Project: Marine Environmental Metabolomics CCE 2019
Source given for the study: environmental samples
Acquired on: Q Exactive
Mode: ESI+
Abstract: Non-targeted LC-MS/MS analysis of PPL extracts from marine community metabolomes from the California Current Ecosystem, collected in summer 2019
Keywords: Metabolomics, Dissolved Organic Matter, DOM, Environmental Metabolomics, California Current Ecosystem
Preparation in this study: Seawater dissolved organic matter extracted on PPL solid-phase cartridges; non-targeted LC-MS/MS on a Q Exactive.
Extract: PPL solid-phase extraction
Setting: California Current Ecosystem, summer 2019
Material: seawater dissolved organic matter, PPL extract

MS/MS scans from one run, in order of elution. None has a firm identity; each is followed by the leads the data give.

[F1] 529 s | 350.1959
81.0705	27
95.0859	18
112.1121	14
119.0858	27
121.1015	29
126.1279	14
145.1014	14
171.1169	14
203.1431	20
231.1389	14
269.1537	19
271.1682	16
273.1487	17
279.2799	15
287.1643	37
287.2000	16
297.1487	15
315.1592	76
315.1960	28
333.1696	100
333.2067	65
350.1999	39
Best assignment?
C19H28NO5+; most likely C19H24O5 as [M+NH4]+. No structure assigned. Estimated probability 0.98.
Peak assignments: m/z 350.1999 C19H28NO5+ precursor | m/z 315.1592 C19H23O4+ (loss of H2O + NH3) | m/z 297.1487 C19H21O3+ (loss of 2 H2O + NH3) | m/z 287.1643 C18H23O3+ (loss of CH5NO2) | m/z 273.1487 C17H21O3+ (loss of C2H7NO2) | m/z 269.1537 C18H21O2+ (loss of CH7NO3) | m/z 231.1389 C15H19O2+ | m/z 203.1431 C14H19O+ | m/z 171.1169 C13H15+ | m/z 145.1014 C11H13+ | m/z 121.1015 C9H13+ | m/z 119.0858 C9H11+ | m/z 95.0859 C7H11+ | m/z 81.0705 C6H9+

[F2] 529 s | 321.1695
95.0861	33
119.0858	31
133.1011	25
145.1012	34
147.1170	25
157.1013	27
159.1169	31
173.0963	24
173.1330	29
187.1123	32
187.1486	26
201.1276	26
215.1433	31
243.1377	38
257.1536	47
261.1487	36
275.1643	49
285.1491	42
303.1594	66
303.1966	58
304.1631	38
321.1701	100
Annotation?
C18H25O5+; most likely C18H24O5 as [M+H]+. No structure assigned. Estimated probability 0.88.
Peak assignments: m/z 321.1701 C18H25O5+ precursor | m/z 303.1594 C18H23O4+ (loss of H2O) | m/z 285.1491 C18H21O3+ (loss of 2 H2O) | m/z 275.1643 C17H23O3+ (loss of CH2O2) | m/z 261.1487 C16H21O3+ (loss of C2H4O2) | m/z 257.1536 C17H21O2+ (loss of CH2O2 + H2O) | m/z 215.1433 C15H19O+ | m/z 201.1276 C14H17O+ | m/z 187.1486 C14H19+ | m/z 187.1123 C13H15O+ | m/z 173.1330 C13H17+ | m/z 173.0963 C12H13O+ | m/z 159.1169 C12H15+ | m/z 157.1013 C12H13+ | m/z 147.1170 C11H15+ | m/z 145.1012 C11H13+ | m/z 133.1011 C10H13+ | m/z 119.0858 C9H11+ | m/z 95.0861 C7H11+

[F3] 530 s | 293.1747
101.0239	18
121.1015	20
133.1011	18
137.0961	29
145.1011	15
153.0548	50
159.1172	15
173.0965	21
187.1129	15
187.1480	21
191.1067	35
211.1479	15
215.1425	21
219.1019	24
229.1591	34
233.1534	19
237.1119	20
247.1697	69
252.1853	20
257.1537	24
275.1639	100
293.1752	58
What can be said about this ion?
Ion formula C17H25O4+; adduct and structure open. Estimated probability 1.00.
Peak assignments: m/z 293.1752 C17H25O4+ precursor | m/z 257.1537 C17H21O2+ (loss of 2 H2O) | m/z 247.1697 C16H23O2+ (loss of CH2O2) | m/z 237.1119 C13H17O4+ (loss of C4H8) | m/z 233.1534 C15H21O2+ (loss of C2H4O2) | m/z 229.1591 C16H21O+ (loss of CH2O2 + H2O) | m/z 219.1019 C13H15O3+ (loss of C4H10O) | m/z 211.1479 C16H19+ (loss of CH6O4) | m/z 191.1067 C12H15O2+ | m/z 187.1480 C14H19+ | m/z 187.1129 C13H15O+ | m/z 173.0965 C12H13O+ | m/z 159.1172 C12H15+ | m/z 153.0548 C8H9O3+ | m/z 145.1011 C11H13+ | m/z 137.0961 C9H13O+ | m/z 133.1011 C10H13+ | m/z 121.1015 C9H13+ | m/z 101.0239 C4H5O3+

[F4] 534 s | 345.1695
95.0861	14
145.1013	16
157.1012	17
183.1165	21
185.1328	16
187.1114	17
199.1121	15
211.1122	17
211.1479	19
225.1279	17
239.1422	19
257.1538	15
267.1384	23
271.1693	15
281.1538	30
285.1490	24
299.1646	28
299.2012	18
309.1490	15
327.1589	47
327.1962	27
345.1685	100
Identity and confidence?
Precursor loses CH2O2 to 299.1646, C2H4O2 to 285.1490, CH2O2 + H2O to 281.1538, C6H10O5 to 183.1165. Low-mass fragments fit 157.1012 C12H13+, 145.1013 C11H13+, 95.0861 C7H11+. No confident formula. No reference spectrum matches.

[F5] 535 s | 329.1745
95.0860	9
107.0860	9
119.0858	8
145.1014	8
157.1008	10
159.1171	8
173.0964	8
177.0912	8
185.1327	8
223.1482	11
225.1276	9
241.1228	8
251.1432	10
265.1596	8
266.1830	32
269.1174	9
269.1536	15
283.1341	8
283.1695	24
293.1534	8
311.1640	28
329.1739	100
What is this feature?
Ion formula C20H25O4+; adduct and structure open. Estimated probability 0.99.
Peak assignments: m/z 329.1739 C20H25O4+ precursor | m/z 283.1695 C19H23O2+ (loss of CH2O2) | m/z 283.1341 C18H19O3+ (loss of C2H6O) | m/z 269.1536 C18H21O2+ (loss of C2H4O2) | m/z 269.1174 C17H17O3+ (loss of C3H8O) | m/z 265.1596 C19H21O+ (loss of CH2O2 + H2O) | m/z 251.1432 C18H19O+ (loss of C2H6O3) | m/z 241.1228 C16H17O2+ (loss of C4H8O2) | m/z 225.1276 C16H17O+ | m/z 223.1482 C17H19+ | m/z 185.1327 C14H17+ | m/z 177.0912 C11H13O2+ | m/z 173.0964 C12H13O+ | m/z 159.1171 C12H15+ | m/z 157.1008 C12H13+ | m/z 145.1014 C11H13+ | m/z 119.0858 C9H11+ | m/z 107.0860 C8H11+ | m/z 95.0860 C7H11+

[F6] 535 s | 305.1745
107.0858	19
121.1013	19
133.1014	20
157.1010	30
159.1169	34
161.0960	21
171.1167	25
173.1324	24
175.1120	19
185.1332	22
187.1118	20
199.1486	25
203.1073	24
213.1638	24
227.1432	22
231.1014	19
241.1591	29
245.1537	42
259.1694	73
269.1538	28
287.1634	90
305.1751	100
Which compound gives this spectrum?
Ion formula C18H25O4+; adduct and structure open. Estimated probability 1.00.
Peak assignments: m/z 305.1751 C18H25O4+ precursor | m/z 269.1538 C18H21O2+ (loss of 2 H2O) | m/z 259.1694 C17H23O2+ (loss of CH2O2) | m/z 245.1537 C16H21O2+ (loss of C2H4O2) | m/z 241.1591 C17H21O+ (loss of CH2O2 + H2O) | m/z 231.1014 C14H15O3+ (loss of C4H10O) | m/z 227.1432 C16H19O+ (loss of C2H6O3) | m/z 213.1638 C16H21+ (loss of C2H4O4) | m/z 203.1073 C13H15O2+ | m/z 199.1486 C15H19+ | m/z 187.1118 C13H15O+ | m/z 185.1332 C14H17+ | m/z 175.1120 C12H15O+ | m/z 173.1324 C13H17+ | m/z 171.1167 C13H15+ | m/z 161.0960 C11H13O+ | m/z 159.1169 C12H15+ | m/z 157.1010 C12H13+ | m/z 133.1014 C10H13+ | m/z 121.1013 C9H13+ | m/z 107.0858 C8H11+

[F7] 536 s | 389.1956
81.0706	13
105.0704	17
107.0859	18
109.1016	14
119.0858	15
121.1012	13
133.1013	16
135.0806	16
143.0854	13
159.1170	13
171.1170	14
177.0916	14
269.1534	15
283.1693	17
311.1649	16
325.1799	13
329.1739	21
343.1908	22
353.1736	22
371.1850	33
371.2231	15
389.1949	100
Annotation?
Ion formula C22H29O6+; adduct and structure open. Estimated probability 1.00.
Peak assignments: m/z 389.1949 C22H29O6+ precursor | m/z 343.1908 C21H27O4+ (loss of CH2O2) | m/z 325.1799 C21H25O3+ (loss of CH2O2 + H2O) | m/z 311.1649 C20H23O3+ (loss of C2H6O3) | m/z 283.1693 C19H23O2+ | m/z 177.0916 C11H13O2+ | m/z 171.1170 C13H15+ | m/z 159.1170 C12H15+ | m/z 143.0854 C11H11+ | m/z 135.0806 C9H11O+ | m/z 133.1013 C10H13+ | m/z 121.1012 C9H13+ | m/z 119.0858 C9H11+ | m/z 109.1016 C8H13+ | m/z 107.0859 C8H11+ | m/z 105.0704 C8H9+ | m/z 81.0706 C6H9+

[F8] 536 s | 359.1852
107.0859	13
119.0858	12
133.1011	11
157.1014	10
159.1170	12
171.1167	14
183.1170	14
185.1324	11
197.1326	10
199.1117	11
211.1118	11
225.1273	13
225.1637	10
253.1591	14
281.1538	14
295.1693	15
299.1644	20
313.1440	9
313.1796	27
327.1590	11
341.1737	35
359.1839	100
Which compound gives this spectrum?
Precursor loses CH4O to 327.1590, C2H4O2 to 299.1644, CH2O2 + H2O to 295.1693, C6H10O5 to 197.1326. Low-mass fragments fit 159.1170 C12H15+, 157.1014 C12H13+, 133.1011 C10H13+, 119.0858 C9H11+, 107.0859 C8H11+. No confident formula. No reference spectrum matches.

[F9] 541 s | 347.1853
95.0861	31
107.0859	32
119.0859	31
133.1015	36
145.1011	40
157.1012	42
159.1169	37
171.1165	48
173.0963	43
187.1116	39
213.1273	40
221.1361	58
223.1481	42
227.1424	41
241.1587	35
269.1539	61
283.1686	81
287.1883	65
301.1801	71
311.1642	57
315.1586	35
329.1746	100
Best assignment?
Ion formula C20H27O5+; adduct and structure open. Estimated probability 1.00.
Peak assignments: m/z 311.1642 C20H23O3+ (loss of 2 H2O) | m/z 301.1801 C19H25O3+ (loss of CH2O2) | m/z 269.1539 C18H21O2+ (loss of C2H6O3) | m/z 241.1587 C17H21O+ | m/z 223.1481 C17H19+ | m/z 213.1273 C15H17O+ | m/z 187.1116 C13H15O+ | m/z 173.0963 C12H13O+ | m/z 171.1165 C13H15+ | m/z 159.1169 C12H15+ | m/z 157.1012 C12H13+ | m/z 145.1011 C11H13+ | m/z 133.1015 C10H13+ | m/z 119.0859 C9H11+ | m/z 107.0859 C8H11+ | m/z 95.0861 C7H11+

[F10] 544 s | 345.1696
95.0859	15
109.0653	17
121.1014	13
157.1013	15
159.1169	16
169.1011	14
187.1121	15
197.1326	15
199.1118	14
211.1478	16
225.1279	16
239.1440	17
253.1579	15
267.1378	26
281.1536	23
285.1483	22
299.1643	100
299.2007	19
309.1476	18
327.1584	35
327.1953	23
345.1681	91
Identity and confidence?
Precursor loses CH2O2 to 299.1643, C2H4O2 to 285.1483, CH2O2 + H2O to 281.1536, C6H10O4 to 199.1118. Low-mass fragments fit 159.1169 C12H15+, 157.1013 C12H13+, 121.1014 C9H13+, 109.0653 C7H9O+, 95.0859 C7H11+. No confident formula. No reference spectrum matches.

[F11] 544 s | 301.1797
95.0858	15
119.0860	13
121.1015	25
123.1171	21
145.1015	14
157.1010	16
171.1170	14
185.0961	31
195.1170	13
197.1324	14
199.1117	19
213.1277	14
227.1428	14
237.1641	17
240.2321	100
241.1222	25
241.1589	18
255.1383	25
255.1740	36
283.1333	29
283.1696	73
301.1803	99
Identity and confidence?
Ion formula C19H25O3+; adduct and structure open. Estimated probability 1.00.
Peak assignments: m/z 301.1803 C19H25O3+ precursor | m/z 283.1696 C19H23O2+ (loss of H2O) | m/z 255.1383 C17H19O2+ (loss of C2H6O) | m/z 241.1589 C17H21O+ (loss of C2H4O2) | m/z 241.1222 C16H17O2+ (loss of C3H8O) | m/z 237.1641 C18H21+ (loss of CH2O2 + H2O) | m/z 227.1428 C16H19O+ (loss of C3H6O2) | m/z 213.1277 C15H17O+ (loss of C4H8O2) | m/z 199.1117 C14H15O+ | m/z 197.1324 C15H17+ | m/z 195.1170 C15H15+ | m/z 185.0961 C13H13O+ | m/z 171.1170 C13H15+ | m/z 157.1010 C12H13+ | m/z 145.1015 C11H13+ | m/z 123.1171 C9H15+ | m/z 121.1015 C9H13+ | m/z 119.0860 C9H11+ | m/z 95.0858 C7H11+

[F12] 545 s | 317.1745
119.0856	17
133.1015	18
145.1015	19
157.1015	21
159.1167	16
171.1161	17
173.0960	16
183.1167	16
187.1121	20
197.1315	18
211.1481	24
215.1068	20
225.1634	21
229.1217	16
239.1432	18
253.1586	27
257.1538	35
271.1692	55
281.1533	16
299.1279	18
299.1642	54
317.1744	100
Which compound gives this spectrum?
C19H25O4+; most likely C19H24O4 as [M+H]+. No structure assigned. Estimated probability 0.75.
Peak assignments: m/z 317.1744 C19H25O4+ precursor | m/z 299.1642 C19H23O3+ (loss of H2O) | m/z 271.1692 C18H23O2+ (loss of CH2O2) | m/z 257.1538 C17H21O2+ (loss of C2H4O2) | m/z 253.1586 C18H21O+ (loss of CH2O2 + H2O) | m/z 239.1432 C17H19O+ (loss of C2H6O3) | m/z 215.1068 C14H15O2+ | m/z 211.1481 C16H19+ | m/z 187.1121 C13H15O+ | m/z 183.1167 C14H15+ | m/z 173.0960 C12H13O+ | m/z 159.1167 C12H15+ | m/z 157.1015 C12H13+ | m/z 145.1015 C11H13+ | m/z 133.1015 C10H13+ | m/z 119.0856 C9H11+

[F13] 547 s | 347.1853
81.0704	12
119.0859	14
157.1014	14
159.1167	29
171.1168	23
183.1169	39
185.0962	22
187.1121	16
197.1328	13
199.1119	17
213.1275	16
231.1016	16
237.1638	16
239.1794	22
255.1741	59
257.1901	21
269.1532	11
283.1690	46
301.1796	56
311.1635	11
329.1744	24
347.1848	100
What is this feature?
C20H27O5+; most likely C20H26O5 as [M+H]+. No structure assigned. Estimated probability 0.88.
Peak assignments: m/z 347.1848 C20H27O5+ precursor | m/z 257.1901 C18H25O+ (loss of C2H2O4) | m/z 255.1741 C18H23O+ (loss of C2H4O4) | m/z 239.1794 C18H23+ | m/z 237.1638 C18H21+ | m/z 231.1016 C14H15O3+ | m/z 213.1275 C15H17O+ | m/z 199.1119 C14H15O+ | m/z 197.1328 C15H17+ | m/z 187.1121 C13H15O+ | m/z 185.0962 C13H13O+ | m/z 183.1169 C14H15+ | m/z 171.1168 C13H15+ | m/z 159.1167 C12H15+ | m/z 157.1014 C12H13+ | m/z 119.0859 C9H11+ | m/z 81.0704 C6H9+

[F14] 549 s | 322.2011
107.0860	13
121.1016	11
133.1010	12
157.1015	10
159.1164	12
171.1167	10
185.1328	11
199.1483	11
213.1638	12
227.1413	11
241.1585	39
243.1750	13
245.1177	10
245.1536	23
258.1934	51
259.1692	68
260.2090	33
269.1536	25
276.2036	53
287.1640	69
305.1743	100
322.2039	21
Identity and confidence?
C18H28NO4+; most likely C18H24O4 as [M+NH4]+. No structure assigned. Estimated probability 0.98.
Peak assignments: m/z 322.2039 C18H28NO4+ precursor | m/z 287.1640 C18H23O3+ (loss of H2O + NH3) | m/z 269.1536 C18H21O2+ (loss of 2 H2O + NH3) | m/z 259.1692 C17H23O2+ (loss of CH5NO2) | m/z 245.1536 C16H21O2+ (loss of C2H7NO2) | m/z 245.1177 C15H17O3+ (loss of C3H11NO) | m/z 243.1750 C17H23O+ (loss of CH5NO3) | m/z 241.1585 C17H21O+ (loss of CH7NO3) | m/z 213.1638 C16H21+ | m/z 199.1483 C15H19+ | m/z 185.1328 C14H17+ | m/z 171.1167 C13H15+ | m/z 159.1164 C12H15+ | m/z 157.1015 C12H13+ | m/z 133.1010 C10H13+ | m/z 121.1016 C9H13+ | m/z 107.0860 C8H11+
Candidates for C18H24O4 [M+NH4]+, with the chance of each: C=C1CCC(C2CC(=O)OC2=O)C(=O)CCC2C1CC2(C)C (12%) | CC(C)=C1C(=O)OC2CCC3C(=C(C)C)C(=O)OC3CCC12 (4%) | other (84%)

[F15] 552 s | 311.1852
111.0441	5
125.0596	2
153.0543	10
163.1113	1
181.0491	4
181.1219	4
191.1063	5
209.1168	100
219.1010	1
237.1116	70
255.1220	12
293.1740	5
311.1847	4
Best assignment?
Ion formula C17H27O5+; adduct and structure open. This scan alone may not settle the call.

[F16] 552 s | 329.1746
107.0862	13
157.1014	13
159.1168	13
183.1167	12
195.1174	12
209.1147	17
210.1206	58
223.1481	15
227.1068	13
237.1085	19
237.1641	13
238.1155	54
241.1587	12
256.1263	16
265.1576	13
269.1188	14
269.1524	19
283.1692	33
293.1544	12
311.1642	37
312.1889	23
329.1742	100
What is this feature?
C20H25O4+; most likely C20H24O4 as [M+H]+. No structure assigned. Estimated probability 0.79.
Peak assignments: m/z 329.1742 C20H25O4+ precursor | m/z 311.1642 C20H23O3+ (loss of H2O) | m/z 293.1544 C20H21O2+ (loss of 2 H2O) | m/z 283.1692 C19H23O2+ (loss of CH2O2) | m/z 269.1188 C17H17O3+ (loss of C3H8O) | m/z 256.1263 C20H16+• | m/z 241.1587 C17H21O+ (loss of C3H4O3) | m/z 237.1641 C18H21+ (loss of C2H4O4) | m/z 227.1068 C15H15O2+ | m/z 223.1481 C17H19+ | m/z 195.1174 C15H15+ | m/z 183.1167 C14H15+ | m/z 159.1168 C12H15+ | m/z 157.1014 C12H13+ | m/z 107.0862 C8H11+
Candidates for C20H24O4 [M+H]+, with the chance of each: Bharangin, CC(C)C1=CC2=CC=C3C(C)(C)CC(=O)OC3(C)CC2=C(O)C1=O (29%) | sagequinone methide A, CC(C)C1=CC2=CC3OC(=O)C4(CCCC(C)(C)C34)C2=C(O)C1=O (7%) | CC(C)C1=CC2=CC=C3C(C)(CC(=O)OC3(C)C)CC2=C(O)C1=O (4%) | other (60%)

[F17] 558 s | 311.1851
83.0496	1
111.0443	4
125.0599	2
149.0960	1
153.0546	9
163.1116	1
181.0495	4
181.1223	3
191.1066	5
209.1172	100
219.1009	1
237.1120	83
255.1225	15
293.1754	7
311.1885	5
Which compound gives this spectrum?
C17H27O5+; most likely C17H26O5 as [M+H]+. No structure assigned. Estimated probability 0.83.
Peak assignments: m/z 311.1885 C17H27O5+ precursor | m/z 293.1754 C17H25O4+ (loss of H2O) | m/z 255.1225 C13H19O5+ (loss of C4H8) | m/z 237.1120 C13H17O4+ (loss of C4H10O) | m/z 209.1172 C12H17O3+ | m/z 191.1066 C12H15O2+ | m/z 181.0495 C9H9O4+ | m/z 153.0546 C8H9O3+ | m/z 111.0443 C6H7O2+

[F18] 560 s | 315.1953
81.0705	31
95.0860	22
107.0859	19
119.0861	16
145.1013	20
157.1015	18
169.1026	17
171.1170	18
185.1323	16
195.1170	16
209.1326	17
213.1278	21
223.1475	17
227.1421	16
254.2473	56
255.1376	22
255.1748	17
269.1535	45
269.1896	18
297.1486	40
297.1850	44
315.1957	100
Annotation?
Ion formula C20H27O3+; adduct and structure open. Estimated probability 0.99.
Peak assignments: m/z 315.1957 C20H27O3+ precursor | m/z 297.1850 C20H25O2+ (loss of H2O) | m/z 269.1535 C18H21O2+ (loss of C2H6O) | m/z 255.1748 C18H23O+ (loss of C2H4O2) | m/z 213.1278 C15H17O+ | m/z 209.1326 C16H17+ | m/z 195.1170 C15H15+ | m/z 185.1323 C14H17+ | m/z 171.1170 C13H15+ | m/z 169.1026 C13H13+ | m/z 157.1015 C12H13+ | m/z 145.1013 C11H13+ | m/z 119.0861 C9H11+ | m/z 107.0859 C8H11+ | m/z 95.0860 C7H11+ | m/z 81.0705 C6H9+

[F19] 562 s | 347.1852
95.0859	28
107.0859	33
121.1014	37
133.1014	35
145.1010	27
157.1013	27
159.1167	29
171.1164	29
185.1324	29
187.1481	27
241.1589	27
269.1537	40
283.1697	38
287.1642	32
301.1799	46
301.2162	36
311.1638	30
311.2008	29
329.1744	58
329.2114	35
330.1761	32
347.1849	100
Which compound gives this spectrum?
Ion formula C20H27O5+; adduct and structure open. Estimated probability 1.00.
Peak assignments: m/z 347.1849 C20H27O5+ precursor | m/z 301.1799 C19H25O3+ (loss of CH2O2) | m/z 287.1642 C18H23O3+ (loss of C2H4O2) | m/z 283.1697 C19H23O2+ (loss of CH2O2 + H2O) | m/z 269.1537 C18H21O2+ (loss of C2H6O3) | m/z 241.1589 C17H21O+ | m/z 187.1481 C14H19+ | m/z 185.1324 C14H17+ | m/z 171.1164 C13H15+ | m/z 159.1167 C12H15+ | m/z 157.1013 C12H13+ | m/z 145.1010 C11H13+ | m/z 133.1014 C10H13+ | m/z 121.1014 C9H13+ | m/z 107.0859 C8H11+ | m/z 95.0859 C7H11+

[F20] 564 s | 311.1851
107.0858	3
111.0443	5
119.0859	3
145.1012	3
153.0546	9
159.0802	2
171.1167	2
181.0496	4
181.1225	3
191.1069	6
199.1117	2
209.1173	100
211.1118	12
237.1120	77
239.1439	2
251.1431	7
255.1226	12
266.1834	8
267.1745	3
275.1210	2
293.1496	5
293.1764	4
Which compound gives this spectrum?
C17H27O5+; most likely C17H26O5 as [M+H]+. No structure assigned. Estimated probability 0.81.
Peak assignments: m/z 293.1764 C17H25O4+ (loss of H2O) | m/z 255.1226 C13H19O5+ (loss of C4H8) | m/z 237.1120 C13H17O4+ (loss of C4H10O) | m/z 211.1118 C15H15O+ | m/z 209.1173 C12H17O3+ | m/z 191.1069 C12H15O2+ | m/z 153.0546 C8H9O3+ | m/z 111.0443 C6H7O2+

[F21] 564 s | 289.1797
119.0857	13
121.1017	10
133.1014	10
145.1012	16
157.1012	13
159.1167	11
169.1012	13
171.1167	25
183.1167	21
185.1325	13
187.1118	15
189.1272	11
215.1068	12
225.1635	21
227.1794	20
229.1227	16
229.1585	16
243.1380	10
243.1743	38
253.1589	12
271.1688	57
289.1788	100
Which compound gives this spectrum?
Precursor loses 2 H2O to 253.1589, CH2O2 to 243.1743, C2H4O2 to 229.1585, CH2O2 + H2O to 225.1635. Low-mass fragments fit 169.1012 C13H13+, 157.1012 C12H13+, 145.1012 C11H13+, 133.1014 C10H13+, 121.1017 C9H13+, 119.0857 C9H11+. No confident formula. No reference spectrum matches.

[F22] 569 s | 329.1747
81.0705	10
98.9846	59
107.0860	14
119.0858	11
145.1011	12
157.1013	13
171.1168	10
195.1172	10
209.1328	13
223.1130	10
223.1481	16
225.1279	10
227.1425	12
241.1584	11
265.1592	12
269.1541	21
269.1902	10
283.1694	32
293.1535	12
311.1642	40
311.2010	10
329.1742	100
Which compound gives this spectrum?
Ion formula C20H25O4+; adduct and structure open. Estimated probability 1.00.
Peak assignments: m/z 329.1742 C20H25O4+ precursor | m/z 311.1642 C20H23O3+ (loss of H2O) | m/z 293.1535 C20H21O2+ (loss of 2 H2O) | m/z 283.1694 C19H23O2+ (loss of CH2O2) | m/z 269.1541 C18H21O2+ (loss of C2H4O2) | m/z 265.1592 C19H21O+ (loss of CH2O2 + H2O) | m/z 241.1584 C17H21O+ (loss of C3H4O3) | m/z 225.1279 C16H17O+ | m/z 223.1481 C17H19+ | m/z 223.1130 C16H15O+ | m/z 209.1328 C16H17+ | m/z 195.1172 C15H15+ | m/z 171.1168 C13H15+ | m/z 157.1013 C12H13+ | m/z 145.1011 C11H13+ | m/z 119.0858 C9H11+ | m/z 107.0860 C8H11+ | m/z 81.0705 C6H9+
